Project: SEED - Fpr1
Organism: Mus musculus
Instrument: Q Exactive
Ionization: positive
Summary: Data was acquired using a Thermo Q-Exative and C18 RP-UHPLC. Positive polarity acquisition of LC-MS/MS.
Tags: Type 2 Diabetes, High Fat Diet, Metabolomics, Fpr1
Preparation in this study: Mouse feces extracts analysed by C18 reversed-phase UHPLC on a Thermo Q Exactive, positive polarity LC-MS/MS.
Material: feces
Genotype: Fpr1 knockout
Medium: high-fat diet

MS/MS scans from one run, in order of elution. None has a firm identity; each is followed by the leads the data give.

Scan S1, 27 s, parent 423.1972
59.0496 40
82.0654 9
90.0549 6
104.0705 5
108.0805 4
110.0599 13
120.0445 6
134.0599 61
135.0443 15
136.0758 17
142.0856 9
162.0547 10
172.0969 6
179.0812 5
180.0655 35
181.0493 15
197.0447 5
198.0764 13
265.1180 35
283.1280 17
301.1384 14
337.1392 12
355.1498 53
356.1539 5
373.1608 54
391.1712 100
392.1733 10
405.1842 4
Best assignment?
Losses from the precursor: CH4O to 391.1712. Formula candidates: C17H31N2O10+ (86% of fragment height). Top candidate: [M+H]+ of C17H30N2O10. Assuming C17H31N2O10+: peaks explained: 391.1712 C16H27N2O9+, 373.1608 C16H25N2O8+, 355.1498 C16H23N2O7+, 337.1392 C16H21N2O6+, 301.1384 C13H21N2O6+, 198.0764 C9H12NO4+, 197.0447 C9H9O5+, 181.0493 C9H9O4+, 180.0655 C9H10NO3+, 179.0812 C9H11N2O2+, 172.0969 C8H14NO3+, 162.0547 C9H8NO2+, 142.0856 C7H12NO2+, 136.0758 C8H10NO+, 135.0443 C8H7O2+, 134.0599 C8H8NO+, 120.0445 C7H6NO+, 110.0599 C6H8NO+, 108.0805 C7H10N+, 104.0705 C4H10NO2+, 90.0549 C3H8NO2+, 82.0654 C5H8N+, 59.0496 C3H7O+. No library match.

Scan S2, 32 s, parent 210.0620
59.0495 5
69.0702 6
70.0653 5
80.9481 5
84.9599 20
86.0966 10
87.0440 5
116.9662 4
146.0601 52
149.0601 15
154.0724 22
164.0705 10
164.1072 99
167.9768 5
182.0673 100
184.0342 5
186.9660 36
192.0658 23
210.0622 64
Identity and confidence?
Tentative composition C7H8N5O3+. Another ion of the same compound would help confirm this.

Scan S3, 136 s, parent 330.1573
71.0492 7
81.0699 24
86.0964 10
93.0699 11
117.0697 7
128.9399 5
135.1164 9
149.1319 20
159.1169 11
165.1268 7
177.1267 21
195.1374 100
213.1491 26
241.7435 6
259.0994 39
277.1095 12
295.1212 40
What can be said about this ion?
Losses from the precursor: H2O + NH3 to 295.1212. Small ions: 159.1169 C12H15+, 149.1319 C11H17+, 135.1164 C10H15+, 117.0697 C9H9+, 93.0699 C7H9+, 86.0964 C5H12N+, 81.0699 C6H9+, 71.0492 C4H7O+. Formula candidates: C14H25N3O4P+ (93% of fragment height). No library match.

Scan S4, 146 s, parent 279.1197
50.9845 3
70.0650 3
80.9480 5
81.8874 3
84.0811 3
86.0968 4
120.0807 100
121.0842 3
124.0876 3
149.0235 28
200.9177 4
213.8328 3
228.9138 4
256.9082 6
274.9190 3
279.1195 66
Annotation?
Small ions: 120.0807 C8H10N+. Commonly read as 120.0807 (phenylalanine immonium), though other structures fit. Formula: undetermined. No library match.

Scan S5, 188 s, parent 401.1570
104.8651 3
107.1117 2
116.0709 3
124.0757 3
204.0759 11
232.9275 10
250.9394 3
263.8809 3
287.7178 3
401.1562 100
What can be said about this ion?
Small ions: 124.0757 C7H10NO+, 116.0709 C5H10NO2+. Formula: undetermined. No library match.

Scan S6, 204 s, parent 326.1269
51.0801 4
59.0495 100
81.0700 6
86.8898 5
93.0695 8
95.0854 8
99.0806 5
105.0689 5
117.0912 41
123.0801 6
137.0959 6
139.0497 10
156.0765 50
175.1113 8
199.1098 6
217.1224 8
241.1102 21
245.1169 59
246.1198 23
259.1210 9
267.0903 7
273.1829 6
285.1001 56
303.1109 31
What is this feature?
Small ions: 156.0765 C6H10N3O2+, 139.0497 C6H7N2O2+, 137.0959 C9H13O+, 123.0801 C8H11O+, 117.0912 C6H13O2+, 99.0806 C6H11O+, 95.0854 C7H11+, 93.0695 C7H9+, 81.0700 C6H9+, 59.0495 C3H7O+. Formula: undetermined. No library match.

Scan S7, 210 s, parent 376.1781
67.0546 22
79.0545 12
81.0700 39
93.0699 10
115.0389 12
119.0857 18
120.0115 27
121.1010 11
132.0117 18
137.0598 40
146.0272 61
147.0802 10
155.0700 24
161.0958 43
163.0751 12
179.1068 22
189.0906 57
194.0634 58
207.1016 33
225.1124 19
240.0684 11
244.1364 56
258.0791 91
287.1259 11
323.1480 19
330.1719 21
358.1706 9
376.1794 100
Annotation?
Likely formula C17H29NO6S ([M+H]+, ion C17H30NO6S+).
Annotated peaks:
  m/z 67.0546 C5H7+
  m/z 79.0545 C6H7+
  m/z 81.0700 C6H9+
  m/z 93.0699 C7H9+
  m/z 115.0389 C5H7O3+
  m/z 119.0857 C9H11+
  m/z 120.0115 C3H6NO2S+
  m/z 121.1010 C9H13+
  m/z 132.0117 C4H6NO2S+
  m/z 137.0598 C8H9O2+
  m/z 146.0272 C5H8NO2S+
  m/z 147.0802 C10H11O+
  m/z 155.0700 C8H11O3+
  m/z 161.0958 C11H13O+
  m/z 163.0751 C10H11O2+
  m/z 179.1068 C11H15O2+
  m/z 189.0906 C12H13O2+
  m/z 194.0634 C10H12NOS+
  m/z 207.1016 C12H15O3+
  m/z 225.1124 C12H17O4+
  m/z 244.1364 C12H22NO2S+
  m/z 258.0791 C11H16NO4S+
  m/z 330.1719 C16H28NO4S+ (loss of CH2O2)
  m/z 376.1794 precursor

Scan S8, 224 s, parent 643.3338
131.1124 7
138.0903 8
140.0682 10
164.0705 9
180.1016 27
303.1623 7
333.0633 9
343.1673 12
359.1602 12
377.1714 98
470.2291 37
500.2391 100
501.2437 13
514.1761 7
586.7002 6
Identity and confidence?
Tentative composition C33H47N4O9+. Another ion of the same compound would help confirm this.
Annotated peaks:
  m/z 164.0705 C9H10NO2+
  m/z 180.1016 C10H14NO2+
  m/z 343.1673 C22H21N3O+•
  m/z 359.1602 C19H23N2O5+
  m/z 377.1714 C19H25N2O6+
  m/z 470.2291 C25H32N3O6+
  m/z 500.2391 C26H34N3O7+

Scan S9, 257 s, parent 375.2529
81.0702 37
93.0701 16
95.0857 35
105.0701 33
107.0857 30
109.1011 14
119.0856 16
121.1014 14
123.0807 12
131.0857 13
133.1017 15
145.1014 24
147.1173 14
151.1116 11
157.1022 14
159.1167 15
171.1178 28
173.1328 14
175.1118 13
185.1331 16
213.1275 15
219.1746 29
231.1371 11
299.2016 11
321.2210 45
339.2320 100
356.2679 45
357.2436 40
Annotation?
Tentatively Digitoxigenin, CC12CCC(O)CC1CCC1C2CCC2(C)C(C3=CC(=O)OC3)CCC12O or a related isomer (C23H34O4, [M+H]+).
Annotated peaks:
  m/z 81.0702 C6H9+
  m/z 93.0701 C7H9+
  m/z 95.0857 C7H11+
  m/z 105.0701 C8H9+
  m/z 107.0857 C8H11+
  m/z 109.1011 C8H13+
  m/z 119.0856 C9H11+
  m/z 121.1014 C9H13+
  m/z 123.0807 C8H11O+
  m/z 131.0857 C10H11+
  m/z 133.1017 C10H13+
  m/z 145.1014 C11H13+
  m/z 147.1173 C11H15+
  m/z 151.1116 C10H15O+
  m/z 159.1167 C12H15+
  m/z 171.1178 C13H15+
  m/z 173.1328 C13H17+
  m/z 175.1118 C12H15O+
  m/z 185.1331 C14H17+
  m/z 213.1275 C15H17O+
  m/z 219.1746 C15H23O+
  m/z 231.1371 C15H19O2+
  m/z 299.2016 C20H27O2+ (loss of C3H8O2)
  m/z 321.2210 C23H29O+ (loss of 3 H2O)
  m/z 339.2320 C23H31O2+ (loss of 2 H2O)
  m/z 357.2436 C23H33O3+ (loss of H2O)
Ranked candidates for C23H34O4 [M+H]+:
  Rostafuroxin, CC12CCC(O)CC1CCC1C2CCC2(C)C(O)(c3ccoc3)CCC12O 0.18
  Digitoxigenin, CC12CCC(O)CC1CCC1C2CCC2(C)C(C3=CC(=O)OC3)CCC12O 0.17
  CC12CCC(O)CC1CCC1(O)C2CCC2(C)C(C3=CC(=O)OC3)CCC21 0.03
  other 0.62

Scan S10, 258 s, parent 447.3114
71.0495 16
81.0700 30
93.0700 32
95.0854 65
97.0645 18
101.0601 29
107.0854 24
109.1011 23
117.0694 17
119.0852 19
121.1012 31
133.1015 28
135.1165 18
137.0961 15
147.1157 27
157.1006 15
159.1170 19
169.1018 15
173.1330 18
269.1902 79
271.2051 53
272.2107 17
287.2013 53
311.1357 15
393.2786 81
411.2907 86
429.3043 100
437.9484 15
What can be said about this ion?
Ion formula C27H43O5+; adduct and structure open.
Annotated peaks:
  m/z 71.0495 C4H7O+
  m/z 81.0700 C6H9+
  m/z 93.0700 C7H9+
  m/z 95.0854 C7H11+
  m/z 97.0645 C6H9O+
  m/z 101.0601 C5H9O2+
  m/z 107.0854 C8H11+
  m/z 109.1011 C8H13+
  m/z 117.0694 C9H9+
  m/z 119.0852 C9H11+
  m/z 121.1012 C9H13+
  m/z 133.1015 C10H13+
  m/z 135.1165 C10H15+
  m/z 137.0961 C9H13O+
  m/z 157.1006 C12H13+
  m/z 159.1170 C12H15+
  m/z 169.1018 C13H13+
  m/z 173.1330 C13H17+
  m/z 269.1902 C19H25O+
  m/z 271.2051 C19H27O+
  m/z 287.2013 C19H27O2+
  m/z 393.2786 C27H37O2+ (loss of 3 H2O)
  m/z 411.2907 C27H39O3+ (loss of 2 H2O)

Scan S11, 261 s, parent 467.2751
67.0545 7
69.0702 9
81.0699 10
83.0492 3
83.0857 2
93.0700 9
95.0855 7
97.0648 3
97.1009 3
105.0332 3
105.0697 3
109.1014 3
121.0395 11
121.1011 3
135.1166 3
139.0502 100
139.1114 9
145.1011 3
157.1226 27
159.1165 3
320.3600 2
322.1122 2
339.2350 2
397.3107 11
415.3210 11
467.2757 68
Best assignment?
Small ions: 157.1226 C9H17O2+, 139.1114 C9H15O+, 139.0502 C6H7N2O2+, 95.0855 C7H11+, 93.0700 C7H9+, 81.0699 C6H9+, 69.0702 C5H9+, 67.0545 C5H7+. Formula candidates: C24H39N2O7+ (89% of fragment height). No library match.

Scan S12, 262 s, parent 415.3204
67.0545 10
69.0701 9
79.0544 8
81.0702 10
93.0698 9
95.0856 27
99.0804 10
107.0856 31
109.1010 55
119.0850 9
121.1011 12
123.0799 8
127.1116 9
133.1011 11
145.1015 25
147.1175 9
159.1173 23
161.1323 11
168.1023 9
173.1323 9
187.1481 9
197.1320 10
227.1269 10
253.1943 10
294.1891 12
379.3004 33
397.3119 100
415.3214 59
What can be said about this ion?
Ion formula C27H43O3+; adduct and structure open. Class: Steroids and steroid derivatives.
Annotated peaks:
  m/z 67.0545 C5H7+
  m/z 69.0701 C5H9+
  m/z 79.0544 C6H7+
  m/z 81.0702 C6H9+
  m/z 93.0698 C7H9+
  m/z 95.0856 C7H11+
  m/z 99.0804 C6H11O+
  m/z 107.0856 C8H11+
  m/z 109.1010 C8H13+
  m/z 119.0850 C9H11+
  m/z 121.1011 C9H13+
  m/z 123.0799 C8H11O+
  m/z 127.1116 C8H15O+
  m/z 133.1011 C10H13+
  m/z 145.1015 C11H13+
  m/z 147.1175 C11H15+
  m/z 159.1173 C12H15+
  m/z 161.1323 C12H17+
  m/z 173.1323 C13H17+
  m/z 187.1481 C14H19+
  m/z 197.1320 C15H17+
  m/z 253.1943 C19H25+
  m/z 379.3004 C27H39O+ (loss of 2 H2O)
  m/z 415.3214 precursor

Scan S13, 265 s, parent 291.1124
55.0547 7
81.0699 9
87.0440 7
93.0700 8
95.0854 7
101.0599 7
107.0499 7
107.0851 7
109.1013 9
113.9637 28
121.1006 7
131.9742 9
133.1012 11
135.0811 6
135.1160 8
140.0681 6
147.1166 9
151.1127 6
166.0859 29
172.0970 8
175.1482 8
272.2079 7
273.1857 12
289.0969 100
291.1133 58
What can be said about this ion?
Small ions: 172.0970 C8H14NO3+, 147.1166 C11H15+, 133.1012 C10H13+, 121.1006 C9H13+, 109.1013 C8H13+, 107.0851 C8H11+, 101.0599 C5H9O2+, 95.0854 C7H11+, 93.0700 C7H9+, 87.0440 C4H7O2+, 81.0699 C6H9+, 55.0547 C4H7+. Formula candidates: C18H15N2O2+ (63% of fragment height). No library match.

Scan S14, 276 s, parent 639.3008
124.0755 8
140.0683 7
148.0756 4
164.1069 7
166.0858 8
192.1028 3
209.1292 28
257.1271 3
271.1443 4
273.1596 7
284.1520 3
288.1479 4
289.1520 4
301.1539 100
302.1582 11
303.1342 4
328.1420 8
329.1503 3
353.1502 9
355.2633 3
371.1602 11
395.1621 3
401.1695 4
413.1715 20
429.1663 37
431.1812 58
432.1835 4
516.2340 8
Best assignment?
Small ions: 164.1069 C10H14NO+, 124.0755 C7H10NO+. Formula: undetermined. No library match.

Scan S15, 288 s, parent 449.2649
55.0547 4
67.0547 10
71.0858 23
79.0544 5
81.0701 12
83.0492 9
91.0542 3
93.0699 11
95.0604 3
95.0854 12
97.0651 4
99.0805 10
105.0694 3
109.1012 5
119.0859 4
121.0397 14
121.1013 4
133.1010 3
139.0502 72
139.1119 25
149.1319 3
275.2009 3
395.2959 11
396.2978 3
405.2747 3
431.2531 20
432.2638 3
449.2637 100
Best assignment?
Tentative composition C27H38NaO4+. Another ion of the same compound would help confirm this.

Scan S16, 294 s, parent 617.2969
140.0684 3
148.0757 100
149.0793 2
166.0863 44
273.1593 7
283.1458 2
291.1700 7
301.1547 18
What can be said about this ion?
Formula candidates: C29H46N4NaO7S+ (97% of fragment height). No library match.

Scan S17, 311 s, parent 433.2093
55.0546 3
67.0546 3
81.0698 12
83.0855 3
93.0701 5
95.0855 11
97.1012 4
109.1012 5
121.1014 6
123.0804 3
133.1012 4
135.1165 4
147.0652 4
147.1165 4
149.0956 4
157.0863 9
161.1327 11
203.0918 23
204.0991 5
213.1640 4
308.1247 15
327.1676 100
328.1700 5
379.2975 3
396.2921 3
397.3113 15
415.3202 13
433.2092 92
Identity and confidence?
Tentative composition C24H30N2NaO4+.
Annotated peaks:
  m/z 81.0698 C6H9+
  m/z 93.0701 C7H9+
  m/z 95.0855 C7H11+
  m/z 109.1012 C8H13+
  m/z 121.1014 C9H13+
  m/z 135.1165 C10H15+
  m/z 147.0652 C6H11O4+
  m/z 147.1165 C11H15+
  m/z 149.0956 C10H13O+
  m/z 157.0863 C8H13O3+
  m/z 161.1327 C12H17+
  m/z 203.0918 C10H14NNaO2+•
  m/z 204.0991 C10H15NNaO2+
  m/z 308.1247 C17H19NNaO3+
  m/z 327.1676 C17H24N2NaO3+
  m/z 433.2092 precursor

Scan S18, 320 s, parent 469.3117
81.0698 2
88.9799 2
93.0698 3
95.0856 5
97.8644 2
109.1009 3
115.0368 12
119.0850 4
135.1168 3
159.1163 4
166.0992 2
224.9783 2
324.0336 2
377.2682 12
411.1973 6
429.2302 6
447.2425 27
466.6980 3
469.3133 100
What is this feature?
Small ions: 159.1163 C12H15+, 135.1168 C10H15+, 119.0850 C9H11+, 109.1009 C8H13+, 95.0856 C7H11+, 93.0698 C7H9+, 81.0698 C6H9+. Formula: undetermined. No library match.

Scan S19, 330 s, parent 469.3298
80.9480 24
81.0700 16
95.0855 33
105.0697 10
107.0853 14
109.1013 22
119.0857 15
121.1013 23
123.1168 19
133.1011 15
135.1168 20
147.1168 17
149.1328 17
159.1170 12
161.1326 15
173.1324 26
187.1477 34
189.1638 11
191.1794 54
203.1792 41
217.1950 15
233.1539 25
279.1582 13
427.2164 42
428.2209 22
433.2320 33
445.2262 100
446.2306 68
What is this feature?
Tentative composition C30H45O4+.
Annotated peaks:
  m/z 81.0700 C6H9+
  m/z 95.0855 C7H11+
  m/z 105.0697 C8H9+
  m/z 107.0853 C8H11+
  m/z 109.1013 C8H13+
  m/z 119.0857 C9H11+
  m/z 121.1013 C9H13+
  m/z 123.1168 C9H15+
  m/z 133.1011 C10H13+
  m/z 135.1168 C10H15+
  m/z 147.1168 C11H15+
  m/z 149.1328 C11H17+
  m/z 159.1170 C12H15+
  m/z 161.1326 C12H17+
  m/z 173.1324 C13H17+
  m/z 187.1477 C14H19+
  m/z 189.1638 C14H21+
  m/z 191.1794 C14H23+
  m/z 203.1792 C15H23+
  m/z 217.1950 C16H25+
  m/z 233.1539 C15H21O2+
  m/z 279.1582 C16H23O4+
